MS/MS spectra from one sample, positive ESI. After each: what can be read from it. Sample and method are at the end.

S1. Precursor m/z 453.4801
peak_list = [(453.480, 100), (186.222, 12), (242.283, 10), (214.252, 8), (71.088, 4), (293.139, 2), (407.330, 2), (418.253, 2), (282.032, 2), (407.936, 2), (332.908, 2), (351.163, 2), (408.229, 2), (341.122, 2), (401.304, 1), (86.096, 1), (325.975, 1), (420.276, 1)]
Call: Ranked ion formulas (unconfirmed): C29H61N2O+ 0.22. Elutes at 905 s.

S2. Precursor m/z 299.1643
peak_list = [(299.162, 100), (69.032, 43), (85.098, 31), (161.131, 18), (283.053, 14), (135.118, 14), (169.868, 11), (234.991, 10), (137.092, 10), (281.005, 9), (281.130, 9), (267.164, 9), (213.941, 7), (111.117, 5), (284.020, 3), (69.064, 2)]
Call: Best ion formula, uncertain: C17H24NaO3+. This ion alone may not settle the call. Elutes at 905 s.

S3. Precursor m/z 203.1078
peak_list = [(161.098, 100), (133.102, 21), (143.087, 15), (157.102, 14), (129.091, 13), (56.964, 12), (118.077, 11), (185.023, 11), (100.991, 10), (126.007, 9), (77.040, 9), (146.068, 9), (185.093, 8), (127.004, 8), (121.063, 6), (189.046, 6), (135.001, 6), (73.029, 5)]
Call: Best ion formula, uncertain: C13H15O2+. Some main peaks are unassigned, so the spectrum may be mixed. Elutes at 907 s.

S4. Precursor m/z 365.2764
peak_list = [(365.279, 100, "C19H38N2NaO3+ (precursor)"), (307.273, 66), (262.216, 37), (126.053, 27, "C4H9NNaO2+"), (57.068, 17, "C4H9+"), (333.202, 9), (240.233, 9, "C15H30NO+"), (81.070, 9, "C6H9+"), (67.053, 9), (270.989, 9), (180.107, 8), (256.921, 6), (203.053, 6), (327.170, 5), (85.102, 5, "C6H13+"), (184.077, 5), (275.956, 5), (57.035, 5, "C3H5O+")]
Call: [M+Na]+ of C19H38N2O3; a weak lead is Lauramidopropyl betaine, CCCCCCCCCCCC(=O)NCCC[N+](C)(C)CC(=O)[O-] or something close to it. Elutes at 908 s.
Candidates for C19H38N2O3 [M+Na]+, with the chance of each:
- Lauramidopropyl betaine, CCCCCCCCCCCC(=O)NCCC[N+](C)(C)CC(=O)[O-] 61%
- other 39%

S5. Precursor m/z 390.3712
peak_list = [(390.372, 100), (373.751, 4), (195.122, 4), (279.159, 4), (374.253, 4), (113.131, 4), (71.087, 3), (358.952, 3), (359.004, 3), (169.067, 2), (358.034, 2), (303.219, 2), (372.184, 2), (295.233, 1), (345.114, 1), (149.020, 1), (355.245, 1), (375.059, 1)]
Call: Unknown. Elutes at 909 s.

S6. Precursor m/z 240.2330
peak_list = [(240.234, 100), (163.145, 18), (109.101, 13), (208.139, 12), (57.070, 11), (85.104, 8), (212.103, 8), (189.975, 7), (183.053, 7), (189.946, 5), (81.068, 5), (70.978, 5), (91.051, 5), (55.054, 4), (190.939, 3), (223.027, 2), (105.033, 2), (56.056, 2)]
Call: Best ion formula, uncertain: C15H30NO+. A better scan would help confirm this. Elutes at 911 s.

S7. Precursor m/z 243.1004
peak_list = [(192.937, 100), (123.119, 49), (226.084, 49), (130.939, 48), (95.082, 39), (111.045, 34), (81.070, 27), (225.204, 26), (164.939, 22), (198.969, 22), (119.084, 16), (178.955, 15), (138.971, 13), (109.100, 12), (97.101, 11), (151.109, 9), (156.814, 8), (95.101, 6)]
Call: Best ion formula, uncertain: C13H16NaO3+. This ion alone may not settle the call. Some main peaks are unassigned, so the spectrum may be mixed. Elutes at 911 s.

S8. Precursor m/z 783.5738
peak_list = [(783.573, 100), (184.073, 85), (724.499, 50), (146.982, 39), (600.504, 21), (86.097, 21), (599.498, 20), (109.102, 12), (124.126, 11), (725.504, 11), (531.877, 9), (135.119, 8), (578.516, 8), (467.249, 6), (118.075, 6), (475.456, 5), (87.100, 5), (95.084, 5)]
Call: Best ion formula, uncertain: C42H82NNaO8P+. What was isolated is the M+1 isotope of that ion. Elutes at 912 s.

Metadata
Instrument: 6545 Q-TOF LC/MS
This injection: run type: blank
Study: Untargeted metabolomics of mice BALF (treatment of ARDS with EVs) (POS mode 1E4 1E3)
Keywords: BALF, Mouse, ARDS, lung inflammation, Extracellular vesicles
